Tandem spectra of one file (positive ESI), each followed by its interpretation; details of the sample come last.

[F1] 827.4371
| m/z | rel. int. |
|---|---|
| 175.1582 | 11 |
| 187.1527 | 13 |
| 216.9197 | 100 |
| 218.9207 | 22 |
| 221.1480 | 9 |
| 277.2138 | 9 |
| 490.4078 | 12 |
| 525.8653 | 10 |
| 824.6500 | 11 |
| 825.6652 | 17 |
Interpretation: No formula scored well. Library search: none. Retention time: 11.5 min.

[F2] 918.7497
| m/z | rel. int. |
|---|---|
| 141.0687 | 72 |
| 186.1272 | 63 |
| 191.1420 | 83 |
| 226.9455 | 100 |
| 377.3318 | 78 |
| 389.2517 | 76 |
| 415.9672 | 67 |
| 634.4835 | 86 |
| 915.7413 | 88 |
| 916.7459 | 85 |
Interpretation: Tentative composition C59H100NO6+. Some main peaks are unassigned, so the spectrum may be mixed. Retention time: 12.3 min.

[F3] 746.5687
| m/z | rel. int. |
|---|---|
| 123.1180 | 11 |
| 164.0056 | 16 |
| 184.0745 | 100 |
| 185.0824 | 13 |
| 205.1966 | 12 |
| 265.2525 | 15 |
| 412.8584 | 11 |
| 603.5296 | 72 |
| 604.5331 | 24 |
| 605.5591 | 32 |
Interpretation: Likely formula C41H80NO8P ([M+H]+, ion C41H81NO8P+). Likely class: Glycerophospholipids. Confidence 0.82. Retention time: 13.2 min.
Peaks: 184.0745 C12H10NO+ | 185.0824 C12H11NO+• | 265.2525 C18H33O+ | 605.5591 C36H78O4P+

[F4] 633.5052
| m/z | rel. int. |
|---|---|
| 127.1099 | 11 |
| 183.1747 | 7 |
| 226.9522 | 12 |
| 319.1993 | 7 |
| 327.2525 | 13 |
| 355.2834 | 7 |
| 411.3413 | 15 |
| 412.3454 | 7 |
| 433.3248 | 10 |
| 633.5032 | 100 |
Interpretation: Tentative composition C37H70NaO6+. Retention time: 11.7 min.

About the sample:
Instrument: maXis
Study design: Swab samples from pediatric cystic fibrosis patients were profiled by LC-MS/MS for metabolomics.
Run type: pooled QC
Method: maXis LC-MS/MS
Study: Pediatric CF samples
Repository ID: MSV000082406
